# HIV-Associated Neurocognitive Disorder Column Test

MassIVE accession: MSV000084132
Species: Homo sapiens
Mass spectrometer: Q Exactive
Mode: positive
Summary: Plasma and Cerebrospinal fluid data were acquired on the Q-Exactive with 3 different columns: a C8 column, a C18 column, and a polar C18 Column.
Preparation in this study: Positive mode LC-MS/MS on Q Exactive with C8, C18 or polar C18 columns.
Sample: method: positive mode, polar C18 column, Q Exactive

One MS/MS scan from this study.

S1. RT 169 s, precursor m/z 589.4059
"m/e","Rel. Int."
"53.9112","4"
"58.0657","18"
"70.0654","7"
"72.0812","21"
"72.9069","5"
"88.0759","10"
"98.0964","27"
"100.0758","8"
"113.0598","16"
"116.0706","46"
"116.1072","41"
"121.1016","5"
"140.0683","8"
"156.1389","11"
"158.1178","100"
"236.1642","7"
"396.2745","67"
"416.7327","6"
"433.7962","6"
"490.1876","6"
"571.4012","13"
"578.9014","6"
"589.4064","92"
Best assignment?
C30H57N2O9+; most likely C30H56N2O9 as [M+H]+. No structure assigned. Estimated probability 0.76.
Candidates, with the chance of each: CCC1OC(=O)C(C)CC(C)C(OC2OC(C)CC(N(C)C)C2O)C(C)(OC)CC(C)C(=NO)C(C)C(O)C1(C)O as [M+H]+: 0.10 | CCC1OC(=O)C(C)C(=O)C(C)C(OC2OC(C)CC(N(C)C)C2O)C(C)(O)CC(C)CN(C)C(C)C(O)C1(C)O as [M+H]+: 0.09 | CCC1OC(=O)C(C)C(O)C(C)C(OC2OC(C)CC(N(C)C)C2O)C(C)(OC)CC(C)C(=O)C(C)=CC1(C)O as [M+NH4]+: 0.08 | CCC1(OC2OC(C)CC(N(C)C)C2O)OC(=O)C(C)C(=O)C(C)CC(C)(O)CC(C)CN(C)C(C)C(O)C1(C)O as [M+H]+: 0.06 | CCC1OC(O)C(C)CC(C)C(OC2OC(C)CC(N(C)C)C2O)C(C)(O)CC(C)NCC(C)C2OC(=O)OC12C as [M+H]+: 0.04 | none of these: 0.63
Annotated peaks: 589.4064 = C30H57N2O9+ precursor | 396.2745 = C22H38NO5+ | 236.1642 = C14H22NO2+ | 158.1178 = C8H16NO2+ | 156.1389 = C9H18NO+ | 121.1016 = C9H13+ | 116.1072 = C6H14NO+ | 116.0706 = C5H10NO2+ | 113.0598 = C6H9O2+ | 100.0758 = C5H10NO+ | 98.0964 = C6H12N+ | 88.0759 = C4H10NO+ | 72.0812 = C4H10N+ | 70.0654 = C4H8N+ | 58.0657 = C3H8N+
